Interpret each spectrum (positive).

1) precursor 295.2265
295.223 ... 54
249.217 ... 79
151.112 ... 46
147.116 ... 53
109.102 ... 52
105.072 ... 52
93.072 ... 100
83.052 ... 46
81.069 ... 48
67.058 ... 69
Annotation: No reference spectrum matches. Formula: undetermined. Small ions: 109.102 C8H13+. Retention time: 22.0 min.

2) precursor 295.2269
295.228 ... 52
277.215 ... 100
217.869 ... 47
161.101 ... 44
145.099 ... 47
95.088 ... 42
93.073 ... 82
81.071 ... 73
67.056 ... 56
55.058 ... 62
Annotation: The ion is C18H31O3+. Some main peaks are unassigned, so the spectrum may be mixed. Retention time: 22.0 min.

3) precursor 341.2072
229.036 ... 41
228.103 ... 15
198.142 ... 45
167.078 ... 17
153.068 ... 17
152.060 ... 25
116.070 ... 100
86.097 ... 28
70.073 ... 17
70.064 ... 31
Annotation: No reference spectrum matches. Formula: undetermined. Small ions: 116.070 C5H10NO2+, 86.097 C5H12N+, 70.064 C4H8N+. Often a marker: 86.097 (leucine or isoleucine immonium), 70.064 (proline immonium); isomers are possible. Retention time: 22.0 min.

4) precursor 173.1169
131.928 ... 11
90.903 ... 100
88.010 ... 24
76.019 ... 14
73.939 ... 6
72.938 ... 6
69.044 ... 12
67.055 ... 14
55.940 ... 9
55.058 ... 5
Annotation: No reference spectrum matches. Formula: undetermined. Small ions: 67.055 C5H7+. Retention time: 22.0 min.

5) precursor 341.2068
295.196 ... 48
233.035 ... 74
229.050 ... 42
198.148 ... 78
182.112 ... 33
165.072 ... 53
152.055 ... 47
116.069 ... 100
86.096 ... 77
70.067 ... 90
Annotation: The ion is C17H29N2O5+. This scan alone may not settle the call. Retention time: 22.1 min.

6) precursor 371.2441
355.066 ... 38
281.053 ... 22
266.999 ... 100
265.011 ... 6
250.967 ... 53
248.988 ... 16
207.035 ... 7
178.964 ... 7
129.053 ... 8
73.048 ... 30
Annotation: Likely siloxane background ion. Retention time: 22.1 min.

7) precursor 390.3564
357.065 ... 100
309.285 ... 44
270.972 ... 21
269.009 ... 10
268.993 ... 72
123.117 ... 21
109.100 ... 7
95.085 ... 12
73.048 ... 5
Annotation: Best ion formula, uncertain: C22H48NO4+. Some main peaks are unassigned, so the spectrum may be mixed. Retention time: 22.1 min.

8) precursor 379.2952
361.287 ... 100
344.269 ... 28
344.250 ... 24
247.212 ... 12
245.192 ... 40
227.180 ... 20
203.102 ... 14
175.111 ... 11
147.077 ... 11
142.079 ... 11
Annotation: Best ion formula, uncertain: C22H39N2O3+. Retention time: 22.2 min.
Peak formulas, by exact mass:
361.287 C22H37N2O2+ (loss of H2O)
245.192 C17H25O+
175.111 C12H15O+
147.077 C5H11N2O3+

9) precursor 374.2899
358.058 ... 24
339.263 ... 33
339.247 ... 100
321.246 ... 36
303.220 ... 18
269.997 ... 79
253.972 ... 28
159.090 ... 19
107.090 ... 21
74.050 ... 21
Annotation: Best ion formula, uncertain: C20H40NO5+. This scan alone may not settle the call. Some main peaks are unassigned, so the spectrum may be mixed. Retention time: 22.2 min.

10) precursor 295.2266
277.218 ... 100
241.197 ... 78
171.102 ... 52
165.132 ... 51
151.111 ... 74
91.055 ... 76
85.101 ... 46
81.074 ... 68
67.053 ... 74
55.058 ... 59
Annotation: The ion is C18H31O3+. Retention time: 22.5 min.

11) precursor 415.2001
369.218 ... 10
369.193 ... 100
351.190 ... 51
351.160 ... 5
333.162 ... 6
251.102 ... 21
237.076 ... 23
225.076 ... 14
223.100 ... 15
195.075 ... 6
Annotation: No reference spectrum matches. Formula candidates: C18H31N4O5S+ (87% of fragment height). Retention time: 22.5 min.

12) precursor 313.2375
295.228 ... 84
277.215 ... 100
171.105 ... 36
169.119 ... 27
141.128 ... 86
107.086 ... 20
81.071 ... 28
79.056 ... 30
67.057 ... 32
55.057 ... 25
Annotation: Likely formula C18H32O4 ([M+H]+, ion C18H33O4+). This scan alone may not settle the call. Retention time: 22.5 min.
Peak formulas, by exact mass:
295.228 C18H31O3+ (loss of H2O)
277.215 C18H29O2+ (loss of 2 H2O)
141.128 C9H17O+
107.086 C8H11+
81.071 C6H9+

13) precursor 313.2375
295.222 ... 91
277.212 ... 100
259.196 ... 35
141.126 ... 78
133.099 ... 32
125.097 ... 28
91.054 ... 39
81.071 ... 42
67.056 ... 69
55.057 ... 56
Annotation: Likely formula C18H32O4 ([M+H]+, ion C18H33O4+). Some main peaks are unassigned, so the spectrum may be mixed. Retention time: 22.6 min.

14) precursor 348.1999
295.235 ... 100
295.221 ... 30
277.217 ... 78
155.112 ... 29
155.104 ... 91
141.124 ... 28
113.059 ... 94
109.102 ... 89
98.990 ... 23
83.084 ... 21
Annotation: Best ion formula, uncertain: C16H30NO7+. This scan alone may not settle the call. Some main peaks are unassigned, so the spectrum may be mixed. Retention time: 22.7 min.

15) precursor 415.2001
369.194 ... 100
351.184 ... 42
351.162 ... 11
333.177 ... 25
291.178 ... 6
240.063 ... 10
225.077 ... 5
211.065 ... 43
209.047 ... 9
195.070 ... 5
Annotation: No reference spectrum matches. Formula candidates: C18H31N4O5S+ (98% of fragment height). Precursor loses CH2O2 to 369.194, CH2O2 + H2O to 351.184. Retention time: 22.8 min.

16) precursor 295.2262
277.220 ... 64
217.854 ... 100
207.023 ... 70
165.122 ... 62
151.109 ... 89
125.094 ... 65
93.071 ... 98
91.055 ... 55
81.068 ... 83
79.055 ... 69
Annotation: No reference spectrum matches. Formula: undetermined. Small ions: 91.055 C7H7+, 79.055 C6H7+. Often a marker: 91.055 (benzyl or tropylium); isomers are possible. Retention time: 22.8 min.

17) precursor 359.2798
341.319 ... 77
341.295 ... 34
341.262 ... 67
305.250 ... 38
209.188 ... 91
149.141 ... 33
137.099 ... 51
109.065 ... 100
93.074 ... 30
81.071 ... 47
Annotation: The ion is C20H39O5+. This scan alone may not settle the call. Some main peaks are unassigned, so the spectrum may be mixed. Retention time: 22.8 min.

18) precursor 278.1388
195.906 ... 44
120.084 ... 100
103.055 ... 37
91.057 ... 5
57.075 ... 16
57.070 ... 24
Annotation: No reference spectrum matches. Formula: undetermined. Small ions: 103.055 C8H7+, 57.070 C4H9+. Retention time: 22.9 min.

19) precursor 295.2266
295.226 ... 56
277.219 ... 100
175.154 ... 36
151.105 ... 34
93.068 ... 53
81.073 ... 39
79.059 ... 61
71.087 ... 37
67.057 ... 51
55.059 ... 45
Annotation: The ion is C18H31O3+. Some main peaks are unassigned, so the spectrum may be mixed. Retention time: 22.9 min.

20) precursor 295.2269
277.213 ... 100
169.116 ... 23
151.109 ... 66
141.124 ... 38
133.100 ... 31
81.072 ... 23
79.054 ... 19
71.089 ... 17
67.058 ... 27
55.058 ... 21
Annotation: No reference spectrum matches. Formula: undetermined. Small ions: 79.054 C6H7+. Retention time: 22.9 min.

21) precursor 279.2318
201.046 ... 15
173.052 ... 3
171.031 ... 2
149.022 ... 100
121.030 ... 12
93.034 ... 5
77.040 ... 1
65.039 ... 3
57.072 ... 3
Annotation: Best ion formula, uncertain: C18H31O2+. This spectrum alone may not be enough to confirm it. Some main peaks are unassigned, so the spectrum may be mixed. Retention time: 23.1 min.

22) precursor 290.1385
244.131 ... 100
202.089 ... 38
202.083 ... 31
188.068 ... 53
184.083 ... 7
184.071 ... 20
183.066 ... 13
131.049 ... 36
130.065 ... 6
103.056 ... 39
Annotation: Best ion formula, uncertain: C16H20NO4+. This scan alone may not settle the call. Retention time: 23.2 min.

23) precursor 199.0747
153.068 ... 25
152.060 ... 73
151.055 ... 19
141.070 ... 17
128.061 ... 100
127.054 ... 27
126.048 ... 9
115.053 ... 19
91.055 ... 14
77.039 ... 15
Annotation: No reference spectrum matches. Formula: undetermined. Small ions: 141.070 C11H9+, 91.055 C7H7+, 77.039 C6H5+. Retention time: 23.2 min.

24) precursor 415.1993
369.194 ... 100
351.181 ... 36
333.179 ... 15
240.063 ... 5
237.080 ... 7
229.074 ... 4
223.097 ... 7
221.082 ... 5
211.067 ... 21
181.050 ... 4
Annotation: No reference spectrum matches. Formula candidates: C19H32N2O6P+ (100% of fragment height). Precursor loses CH2O2 to 369.194. Retention time: 23.2 min.

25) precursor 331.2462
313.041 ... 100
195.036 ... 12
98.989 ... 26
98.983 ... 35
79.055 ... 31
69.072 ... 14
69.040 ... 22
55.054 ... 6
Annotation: Best ion formula, uncertain: C18H35O5+. This scan alone may not settle the call. Retention time: 23.3 min.

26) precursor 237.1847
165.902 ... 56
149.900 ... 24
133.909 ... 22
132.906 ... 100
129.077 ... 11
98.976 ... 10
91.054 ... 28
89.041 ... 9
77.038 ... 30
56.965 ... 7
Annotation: Best ion formula, uncertain: C15H25O2+. Some main peaks are unassigned, so the spectrum may be mixed. Retention time: 23.3 min.

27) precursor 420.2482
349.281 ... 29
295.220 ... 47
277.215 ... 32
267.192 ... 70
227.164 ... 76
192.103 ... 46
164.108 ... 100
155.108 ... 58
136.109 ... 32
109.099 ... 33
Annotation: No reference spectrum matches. Formula: undetermined. Retention time: 23.4 min.

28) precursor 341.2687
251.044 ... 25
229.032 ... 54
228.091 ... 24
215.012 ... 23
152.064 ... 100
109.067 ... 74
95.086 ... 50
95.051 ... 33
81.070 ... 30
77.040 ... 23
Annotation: Best ion formula, uncertain: C20H37O4+. Some main peaks are unassigned, so the spectrum may be mixed. Retention time: 23.5 min.

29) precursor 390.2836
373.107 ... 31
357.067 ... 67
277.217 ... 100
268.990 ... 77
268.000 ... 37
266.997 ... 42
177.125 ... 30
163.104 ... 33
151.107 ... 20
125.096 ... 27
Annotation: Best ion formula, uncertain: C20H40NO6+. Some main peaks are unassigned, so the spectrum may be mixed. Retention time: 23.5 min.

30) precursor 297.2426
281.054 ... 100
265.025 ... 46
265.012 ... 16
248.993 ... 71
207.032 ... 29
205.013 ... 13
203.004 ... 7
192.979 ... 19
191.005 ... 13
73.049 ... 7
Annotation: Likely siloxane background ion. Retention time: 23.5 min.

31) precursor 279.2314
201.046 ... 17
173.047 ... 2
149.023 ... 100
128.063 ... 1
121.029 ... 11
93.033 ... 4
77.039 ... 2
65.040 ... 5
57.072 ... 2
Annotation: Best ion formula, uncertain: C18H31O2+. Possibly formed in the source. Some main peaks are unassigned, so the spectrum may be mixed. Retention time: 23.5 min.

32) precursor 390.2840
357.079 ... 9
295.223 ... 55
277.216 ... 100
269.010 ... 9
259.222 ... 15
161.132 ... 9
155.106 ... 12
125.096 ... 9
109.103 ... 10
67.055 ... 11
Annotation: Likely formula C20H36O6 ([M+NH4]+, ion C20H40NO6+). Class: Fatty Acyls. Retention time: 23.6 min.
Peak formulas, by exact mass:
277.216 C18H29O2+
161.132 C12H17+
155.106 C9H15O2+
125.096 C8H13O+
67.055 C5H7+

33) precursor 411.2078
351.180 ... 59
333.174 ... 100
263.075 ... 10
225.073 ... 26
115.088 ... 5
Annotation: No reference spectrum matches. Formula candidates: C24H31N2O2S+ (100% of fragment height). Retention time: 23.7 min.

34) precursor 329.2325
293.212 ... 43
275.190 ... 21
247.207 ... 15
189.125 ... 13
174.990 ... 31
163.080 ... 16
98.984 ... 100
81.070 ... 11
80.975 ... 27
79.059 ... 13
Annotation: The ion is C18H33O5+. This scan alone may not settle the call. Some main peaks are unassigned, so the spectrum may be mixed. Retention time: 23.8 min.

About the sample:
Source given for the study: vinegar
Acquired on: Agilent 5977B,  TripleTOF5600
Material: commercial vinegar
Project: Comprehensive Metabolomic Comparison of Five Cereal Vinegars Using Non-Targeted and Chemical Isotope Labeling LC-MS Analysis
Tags: GC-MS, LC-MS
